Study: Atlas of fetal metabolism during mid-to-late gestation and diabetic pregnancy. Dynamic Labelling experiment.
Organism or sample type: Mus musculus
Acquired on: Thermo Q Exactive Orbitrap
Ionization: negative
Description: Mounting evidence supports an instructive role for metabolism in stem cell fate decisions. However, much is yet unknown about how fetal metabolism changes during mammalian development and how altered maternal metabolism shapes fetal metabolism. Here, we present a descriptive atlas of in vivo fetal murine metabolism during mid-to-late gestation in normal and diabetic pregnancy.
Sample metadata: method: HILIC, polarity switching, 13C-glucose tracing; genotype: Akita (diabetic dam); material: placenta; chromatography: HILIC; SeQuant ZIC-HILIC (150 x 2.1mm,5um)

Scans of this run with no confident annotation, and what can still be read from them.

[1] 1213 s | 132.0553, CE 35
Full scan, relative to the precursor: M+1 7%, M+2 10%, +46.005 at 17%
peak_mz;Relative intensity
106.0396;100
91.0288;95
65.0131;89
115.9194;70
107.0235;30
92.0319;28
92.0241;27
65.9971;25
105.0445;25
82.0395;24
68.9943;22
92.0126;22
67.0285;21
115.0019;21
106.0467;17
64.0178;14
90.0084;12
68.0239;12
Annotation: Neutral losses: HCN to 105.0445, C3H6 to 90.0084.

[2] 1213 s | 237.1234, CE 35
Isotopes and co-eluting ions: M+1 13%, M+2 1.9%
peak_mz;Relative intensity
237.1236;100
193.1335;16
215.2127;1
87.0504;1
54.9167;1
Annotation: Tentative composition C12H17N2O3-. This scan alone may not settle the call.
Assigned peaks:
  193.1335 C11H17N2O-
  237.1236 C12H17N2O3- (precursor)

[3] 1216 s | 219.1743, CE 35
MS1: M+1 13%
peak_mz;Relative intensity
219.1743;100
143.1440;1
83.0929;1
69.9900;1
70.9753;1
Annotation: Ion formula C15H23O-; adduct and structure open.

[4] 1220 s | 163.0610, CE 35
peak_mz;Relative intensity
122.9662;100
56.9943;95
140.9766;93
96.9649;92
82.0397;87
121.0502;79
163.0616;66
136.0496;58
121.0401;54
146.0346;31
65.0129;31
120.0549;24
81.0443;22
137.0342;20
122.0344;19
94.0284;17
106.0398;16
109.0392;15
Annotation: Tentative composition C6H11O5-. This ion alone may not settle the call. Some main peaks are unassigned, so the spectrum may be mixed. The spectrum may be mixed.

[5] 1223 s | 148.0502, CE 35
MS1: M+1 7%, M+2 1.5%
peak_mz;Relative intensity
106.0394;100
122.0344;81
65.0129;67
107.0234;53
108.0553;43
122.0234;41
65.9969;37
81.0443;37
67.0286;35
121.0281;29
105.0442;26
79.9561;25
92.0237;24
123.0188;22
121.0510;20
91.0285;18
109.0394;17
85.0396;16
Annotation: Neutral losses: C2H2O to 106.0394, HNCO to 105.0442.

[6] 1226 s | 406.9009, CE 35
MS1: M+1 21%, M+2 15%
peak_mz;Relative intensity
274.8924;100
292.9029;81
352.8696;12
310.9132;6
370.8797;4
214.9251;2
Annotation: Likely inorganic or metal-containing ion.

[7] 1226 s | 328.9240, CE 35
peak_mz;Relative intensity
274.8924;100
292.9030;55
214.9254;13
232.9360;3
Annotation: Likely inorganic or metal-containing ion.

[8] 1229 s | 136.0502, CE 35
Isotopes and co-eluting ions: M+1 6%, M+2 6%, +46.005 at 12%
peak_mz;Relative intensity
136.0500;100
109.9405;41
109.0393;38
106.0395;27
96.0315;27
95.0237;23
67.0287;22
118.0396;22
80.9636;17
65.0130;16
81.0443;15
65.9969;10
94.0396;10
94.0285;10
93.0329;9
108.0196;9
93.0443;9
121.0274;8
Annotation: Neutral losses: H2O to 118.0396, HCN to 109.0393, CH2O to 106.0395, C2H2O to 94.0396. By mass alone: 108.0196 C4H2N3O-.

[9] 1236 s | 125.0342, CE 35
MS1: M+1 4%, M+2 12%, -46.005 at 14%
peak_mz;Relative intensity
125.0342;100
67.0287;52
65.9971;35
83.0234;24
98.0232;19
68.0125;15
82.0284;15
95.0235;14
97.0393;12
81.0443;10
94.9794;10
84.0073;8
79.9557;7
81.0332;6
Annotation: Neutral losses: HCN to 98.0232, CH2O to 95.0235, C2H2O to 83.0234, HNCO to 82.0284.

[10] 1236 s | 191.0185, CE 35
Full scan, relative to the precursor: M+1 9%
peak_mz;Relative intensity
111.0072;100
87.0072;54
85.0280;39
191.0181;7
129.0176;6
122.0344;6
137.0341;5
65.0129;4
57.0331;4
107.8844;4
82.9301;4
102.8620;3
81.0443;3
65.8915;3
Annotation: Ion formula C6H7O7-; adduct and structure open. This scan alone may not settle the call. Some main peaks are unassigned, so the spectrum may be mixed.

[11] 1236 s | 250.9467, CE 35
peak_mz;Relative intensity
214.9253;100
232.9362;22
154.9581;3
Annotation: Likely inorganic or metal-containing ion.

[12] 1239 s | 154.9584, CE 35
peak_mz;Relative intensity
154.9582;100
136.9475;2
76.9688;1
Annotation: Likely inorganic or metal-containing ion. This scan alone may not settle the call.

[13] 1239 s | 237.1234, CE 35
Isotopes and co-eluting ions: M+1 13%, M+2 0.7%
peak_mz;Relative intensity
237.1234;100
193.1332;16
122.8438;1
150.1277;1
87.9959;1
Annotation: Tentative composition C12H17N2O3-. This scan alone may not settle the call.

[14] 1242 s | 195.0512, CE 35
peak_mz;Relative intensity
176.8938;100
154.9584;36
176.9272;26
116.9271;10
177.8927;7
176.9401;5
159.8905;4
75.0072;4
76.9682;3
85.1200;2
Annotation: Likely inorganic or metal-containing ion. The spectrum may be mixed.

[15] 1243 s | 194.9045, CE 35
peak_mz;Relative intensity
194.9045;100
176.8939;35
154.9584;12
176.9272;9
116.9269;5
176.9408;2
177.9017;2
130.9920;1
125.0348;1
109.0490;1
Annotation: Likely inorganic or metal-containing ion.

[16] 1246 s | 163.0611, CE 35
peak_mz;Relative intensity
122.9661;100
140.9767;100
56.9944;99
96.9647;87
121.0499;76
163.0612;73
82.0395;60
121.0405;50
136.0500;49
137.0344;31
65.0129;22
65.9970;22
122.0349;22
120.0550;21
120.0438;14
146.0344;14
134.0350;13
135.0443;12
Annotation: Tentative composition C6H11O5-. This ion alone may not settle the call. Some main peaks are unassigned, so the spectrum may be mixed. The spectrum may be mixed.

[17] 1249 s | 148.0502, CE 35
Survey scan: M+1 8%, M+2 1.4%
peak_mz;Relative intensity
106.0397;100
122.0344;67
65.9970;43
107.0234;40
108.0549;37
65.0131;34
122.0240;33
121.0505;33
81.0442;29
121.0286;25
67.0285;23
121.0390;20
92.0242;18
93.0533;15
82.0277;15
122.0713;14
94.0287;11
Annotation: Neutral losses: HCN to 121.0390, C2H2O to 106.0397.

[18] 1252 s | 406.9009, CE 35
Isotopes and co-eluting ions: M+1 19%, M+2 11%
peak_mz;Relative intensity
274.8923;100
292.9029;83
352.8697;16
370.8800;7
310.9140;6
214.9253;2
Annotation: Likely inorganic or metal-containing ion.

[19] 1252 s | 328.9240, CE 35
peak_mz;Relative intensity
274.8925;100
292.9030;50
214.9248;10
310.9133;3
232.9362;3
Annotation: Likely inorganic or metal-containing ion.

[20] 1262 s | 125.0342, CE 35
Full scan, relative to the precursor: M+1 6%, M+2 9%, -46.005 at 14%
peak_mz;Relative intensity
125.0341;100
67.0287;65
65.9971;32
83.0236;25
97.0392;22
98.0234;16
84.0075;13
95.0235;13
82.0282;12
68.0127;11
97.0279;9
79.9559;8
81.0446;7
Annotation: Neutral losses: HCN to 98.0234, CO to 97.0392, CH2O to 95.0235, C2H2O to 83.0236.

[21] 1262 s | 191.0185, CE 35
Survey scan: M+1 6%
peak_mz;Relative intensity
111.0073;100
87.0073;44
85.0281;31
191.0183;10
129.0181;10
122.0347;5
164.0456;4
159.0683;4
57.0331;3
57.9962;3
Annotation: Ion formula C6H7O7-; adduct and structure open. This scan alone may not settle the call.

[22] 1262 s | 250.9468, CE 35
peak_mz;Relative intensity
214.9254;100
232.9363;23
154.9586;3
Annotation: Likely inorganic or metal-containing ion.

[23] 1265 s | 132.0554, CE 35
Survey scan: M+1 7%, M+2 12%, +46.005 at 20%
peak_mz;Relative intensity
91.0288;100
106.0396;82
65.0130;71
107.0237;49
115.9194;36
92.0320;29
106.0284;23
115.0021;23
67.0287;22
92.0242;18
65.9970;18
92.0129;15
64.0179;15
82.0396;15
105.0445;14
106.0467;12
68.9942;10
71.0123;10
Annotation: Tentative composition C7H6N3-. This spectrum alone may not be enough to confirm it. Some main peaks are unassigned, so the spectrum may be mixed.

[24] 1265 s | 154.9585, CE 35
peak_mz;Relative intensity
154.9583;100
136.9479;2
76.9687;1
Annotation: Likely inorganic or metal-containing ion. This scan alone may not settle the call.

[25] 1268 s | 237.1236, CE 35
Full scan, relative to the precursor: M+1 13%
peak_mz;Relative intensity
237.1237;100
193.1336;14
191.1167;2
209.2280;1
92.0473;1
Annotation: Tentative composition C12H17N2O3-.
Assigned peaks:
  193.1336 C11H17N2O-
  237.1237 C12H17N2O3- (precursor)
